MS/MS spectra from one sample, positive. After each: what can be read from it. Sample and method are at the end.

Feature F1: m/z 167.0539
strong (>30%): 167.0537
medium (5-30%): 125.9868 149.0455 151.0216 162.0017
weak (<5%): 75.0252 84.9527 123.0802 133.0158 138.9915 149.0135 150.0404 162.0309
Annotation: Ion formula probably C5H11O6+. This scan alone may not settle the call. RT = 2.4 min

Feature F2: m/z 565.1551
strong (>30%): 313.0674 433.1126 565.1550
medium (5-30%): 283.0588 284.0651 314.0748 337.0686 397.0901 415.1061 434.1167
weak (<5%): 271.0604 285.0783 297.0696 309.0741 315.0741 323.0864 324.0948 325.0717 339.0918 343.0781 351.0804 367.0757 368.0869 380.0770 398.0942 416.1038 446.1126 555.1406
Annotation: Tentatively O=c1cc(-c2ccc(O)cc2)oc2c(C3OC(CO)C(O)C(O)C3OC3OC(CO)C(O)C3O)c(O)cc(O)c12 or a related isomer (C26H28O14, [M+H]+). Likely class: Flavonoids. Confidence 0.52. RT = 2.3 min.
Structure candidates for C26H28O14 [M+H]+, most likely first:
- Isovitexin 2''-O-arabinoside, O=c1cc(-c2ccc(O)cc2)oc2cc(O)c(C3OC(CO)C(O)C(O)C3OC3OCC(O)C(O)C3O)c(O)c12, p=0.10
- O=c1cc(-c2ccc(O)cc2)oc2c(C3OC(CO)C(O)C(O)C3OC3OCC(O)C(O)C3O)c(O)cc(O)c12, p=0.06
- O=c1cc(-c2ccc(O)cc2)oc2c(C3OC(CO)C(O)C(O)C3OC3OC(CO)C(O)C3O)c(O)cc(O)c12, p=0.04
- other, p=0.80
Fragment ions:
- 271.0604 C15H11O5+
- 283.0588 C16H11O5+
- 285.0783 C9H17O10+
- 309.0741 C18H13O5+
- 313.0674 C17H13O6+
- 325.0717 C18H13O6+
- 337.0686 C19H13O6+
- 339.0918 C12H19O11+
- 343.0781 C18H15O7+
- 397.0901 C21H17O8+
- 415.1061 C14H23O14+
- 433.1126 C21H21O10+
- 565.1550 C26H29O14+ precursor

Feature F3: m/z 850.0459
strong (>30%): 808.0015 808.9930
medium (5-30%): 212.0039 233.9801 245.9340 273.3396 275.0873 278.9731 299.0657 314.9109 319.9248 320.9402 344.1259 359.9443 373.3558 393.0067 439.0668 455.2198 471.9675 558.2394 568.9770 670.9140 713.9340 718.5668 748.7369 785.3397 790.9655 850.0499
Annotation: Precursor loses C3H6 to 808.0015, C3H9N to 790.9655. No formula scored well. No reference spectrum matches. RT = 2.4 min

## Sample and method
Species: Citrus sinensis
Acquired on: maXis 4G
Run details: extract: ethanol (100%); material: leaf
Title: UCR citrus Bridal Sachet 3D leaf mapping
Tags: citrus, orange, HLB, greening, leaf
Accession: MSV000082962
